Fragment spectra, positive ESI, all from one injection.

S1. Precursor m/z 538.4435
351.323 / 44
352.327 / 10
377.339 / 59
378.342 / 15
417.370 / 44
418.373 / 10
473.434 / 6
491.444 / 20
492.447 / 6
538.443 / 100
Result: Formula candidates: C32H60NO5+ (score 0.23, explains 70%). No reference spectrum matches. Eluted at 13.9 min.

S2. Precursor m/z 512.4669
74.059 / 7 <C3H8NO+>
92.070 / 11 <C3H10NO2+>
270.243 / 100 <C16H32NO2+>
271.246 / 18
288.254 / 15
289.258 / 4
512.468 / 11 <precursor>
Result: Ion formula probably C31H62NO4+. Eluted at 19.5 min.

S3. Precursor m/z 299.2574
71.085 / 5 <C5H11+>
81.069 / 6 <C6H9+>
85.100 / 4 <C6H13+>
95.085 / 11 <C7H11+>
109.100 / 5 <C8H13+>
243.232 / 5 <C15H31O2+ (loss of C3H4O)>
299.258 / 100 <precursor>
Result: Tentatively the lipid MG 15:0 (C18H36O4, [M+H-H2O]+). Eluted at 13.6 min.

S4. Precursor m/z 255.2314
81.070 / 66 <C6H9+>
83.085 / 83 <C6H11+>
88.075 / 75
93.069 / 65 <C7H9+>
95.085 / 79 <C7H11+>
97.064 / 50 <C6H9O+>
97.101 / 74 <C7H13+>
135.117 / 52 <C10H15+>
219.210 / 100 <C16H27+ (loss of 2 H2O)>
237.221 / 83 <C16H29O+ (loss of H2O)>
Result: Likely formula C16H30O2 ([M+H]+, ion C16H31O2+). Eluted at 14.5 min.
Ranked candidates for C16H30O2 [M+H]+: 5-hexadecanolide, CCCCCCCCCCCC1CCCC(=O)O1, p=8%; 5-Dodecyldihydro-2(3H)-furanone, CCCCCCCCCCCCC1CCC(=O)O1, p=4%; 6-isopentyl-9-methyl-5-decenoic acid, CC(C)CCC(=CCCCC(=O)O)CCC(C)C, p=3%; something else, p=85%

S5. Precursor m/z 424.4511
102.090 / 5 <C5H12NO+>
200.200 / 11 <C12H26NO+>
228.233 / 8
256.263 / 7 <C16H34NO+>
424.451 / 100 <precursor>
Result: Tentatively N-hexadecyldodecanamide, CCCCCCCCCCCCCCCCNC(=O)CCCCCCCCCCC or a related isomer (C28H57NO, [M+H]+). Eluted at 21.2 min.
Ranked candidates for C28H57NO [M+H]+: N-hexadecyldodecanamide, CCCCCCCCCCCCCCCCNC(=O)CCCCCCCCCCC, p=38%; N-dodecylhexadecanamide, CCCCCCCCCCCCCCCC(=O)NCCCCCCCCCCCC, p=23%; N-tetradecyltetradecanamide, CCCCCCCCCCCCCCNC(=O)CCCCCCCCCCCCC, p=22%; something else, p=17%

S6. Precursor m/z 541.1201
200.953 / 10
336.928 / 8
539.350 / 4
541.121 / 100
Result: Likely siloxane background ion. This scan alone may not settle the call. Eluted at 20.4 min.

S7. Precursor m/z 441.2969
91.054 / 100 <C7H7+>
92.056 / 3
350.294 / 10
439.339 / 8
441.298 / 41 <precursor>
Result: Ion formula probably C26H42NaO4+. Another ion of the same compound would help confirm this. Eluted at 18.9 min.

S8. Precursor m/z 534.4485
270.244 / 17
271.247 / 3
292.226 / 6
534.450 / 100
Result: Ion formula probably C31H61NNaO4+. Another ion of the same compound would help confirm this. Eluted at 19.5 min.

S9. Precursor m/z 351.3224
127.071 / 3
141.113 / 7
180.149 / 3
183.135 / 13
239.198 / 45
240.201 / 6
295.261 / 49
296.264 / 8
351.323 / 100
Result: Likely formula C19H38N6 ([M+H]+, ion C19H39N6+). Eluted at 12.5 min.

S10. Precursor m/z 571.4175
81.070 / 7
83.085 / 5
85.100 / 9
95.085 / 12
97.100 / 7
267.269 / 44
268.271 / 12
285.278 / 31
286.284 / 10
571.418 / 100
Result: By mass alone: 97.100 C7H13+, 95.085 C7H11+, 85.100 C6H13+, 83.085 C6H11+, 81.070 C6H9+. Formula: undetermined. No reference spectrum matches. Eluted at 17.2 min.

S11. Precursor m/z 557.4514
121.064 / 3
138.091 / 2
292.261 / 11
301.211 / 100 <C15H29N2O4+>
302.214 / 14
Result: Ion formula probably C31H61N2O6+. Eluted at 15.8 min.

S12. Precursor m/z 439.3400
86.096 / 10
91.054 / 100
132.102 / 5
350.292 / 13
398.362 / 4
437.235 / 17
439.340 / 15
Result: By mass alone: 91.054 C7H7+, 86.096 C5H12N+. Formula: undetermined. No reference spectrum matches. Eluted at 19.0 min.

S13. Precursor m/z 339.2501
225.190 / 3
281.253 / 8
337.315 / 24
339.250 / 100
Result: Composition C18H36NaO4+; not identified further. Another ion of the same compound would help confirm this. Eluted at 13.5 min.

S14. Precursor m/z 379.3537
180.148 / 3
211.166 / 3 <C9H19N6+>
267.229 / 38 <C13H27N6+>
268.232 / 5
295.260 / 10 <C15H31N6+ (loss of C6H12)>
323.292 / 46 <C17H35N6+ (loss of C4H8)>
324.294 / 10
351.323 / 12 <C19H39N6+ (loss of C2H4)>
379.354 / 100 <precursor>
Result: Likely formula C21H42N6 ([M+H]+, ion C21H43N6+). Eluted at 17.3 min.
Ranked candidates for C21H42N6 [M+H]+: CCCCN(CC)c1nc(N(CC)CC)nc(N(CCCC)CCCC)n1 (in silico), p=17%; CCCCN(CCCC)c1nc(N(CC)CC)nc(N(CCC)CCC)n1, p=7%; something else, p=76%

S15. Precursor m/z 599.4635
317.209 / 40 <C18H30NaO3+>
318.211 / 7
319.225 / 9 <C20H31O3+>
534.447 / 5
597.448 / 12
599.464 / 100 <precursor>
Result: Ion formula probably C36H64NaO5+. This scan alone may not settle the call. Eluted at 19.6 min.

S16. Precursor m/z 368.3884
88.075 / 11 <C4H10NO+>
102.091 / 4 <C5H12NO+>
172.170 / 6 <C10H22NO+>
200.200 / 13 <C12H26NO+>
228.232 / 7 <C14H30NO+>
256.264 / 10
368.388 / 100 <precursor>
Result: Ion formula probably C24H50NO+. This scan alone may not settle the call. Eluted at 18.9 min.
Ranked candidates for C24H50NO [M]+: cethexonium, CCCCCCCCCCCCCCCC[N+](C)(C)C1CCCCC1O, p=26%; something else, p=74%

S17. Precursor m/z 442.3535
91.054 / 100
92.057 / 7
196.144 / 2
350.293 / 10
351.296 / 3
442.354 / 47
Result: By mass alone: 91.054 C7H7+. Formula: undetermined. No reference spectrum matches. Eluted at 19.0 min.

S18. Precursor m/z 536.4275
277.216 / 10 <C18H29O2+>
292.236 / 8
324.227 / 10
347.292 / 9 <C21H40NaO2+>
415.354 / 9 <C26H48NaO2+>
416.361 / 9
419.350 / 13 <C27H47O3+>
489.427 / 35
490.432 / 12
536.428 / 100 <precursor>
Result: Ion formula probably C30H59NNaO5+. Another ion of the same compound would help confirm this. Eluted at 16.8 min.

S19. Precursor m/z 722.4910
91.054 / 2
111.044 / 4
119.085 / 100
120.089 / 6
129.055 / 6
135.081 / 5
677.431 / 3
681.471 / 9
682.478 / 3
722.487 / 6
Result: By mass alone: 129.055 C6H9O3+, 119.085 C9H11+. Formula: undetermined. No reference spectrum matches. Eluted at 20.0 min.

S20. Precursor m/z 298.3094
71.085 / 4 <C5H11+>
74.059 / 77 <C3H8NO+>
85.101 / 4 <C6H13+>
256.301 / 10
298.311 / 100 <precursor>
Result: Likely formula C19H39NO ([M+H]+, ion C19H40NO+). Eluted at 17.1 min.

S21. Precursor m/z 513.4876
81.070 / 10 <C6H9+>
83.085 / 10 <C6H11+>
85.101 / 19 <C6H13+>
95.085 / 19 <C7H11+>
109.101 / 14 <C8H13+>
239.238 / 100
240.241 / 17
257.247 / 93 <C16H33O2+>
258.252 / 16
275.258 / 16 <C16H35O3+>
Result: Composition C32H65O4+; not identified further. Class: Fatty Acyls. Eluted at 15.7 min.

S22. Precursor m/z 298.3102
74.059 / 19 <C3H8NO+>
296.294 / 4
298.310 / 100 <precursor>
Result: Composition C19H40NO+; not identified further. Eluted at 16.4 min.

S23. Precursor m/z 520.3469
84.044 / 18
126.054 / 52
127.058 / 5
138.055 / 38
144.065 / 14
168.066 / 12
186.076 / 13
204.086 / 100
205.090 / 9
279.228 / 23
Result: By mass alone: 168.066 C8H10NO3+, 144.065 C6H10NO3+, 138.055 C7H8NO2+, 126.054 C6H8NO2+, 84.044 C4H6NO+. Formula: undetermined. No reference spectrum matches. Eluted at 11.5 min.

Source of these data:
Acquired on: impact II
Run type: blank
Method: positive mode, impact II
Project: 04142022 B.cenocepacia pigment specific metabolism
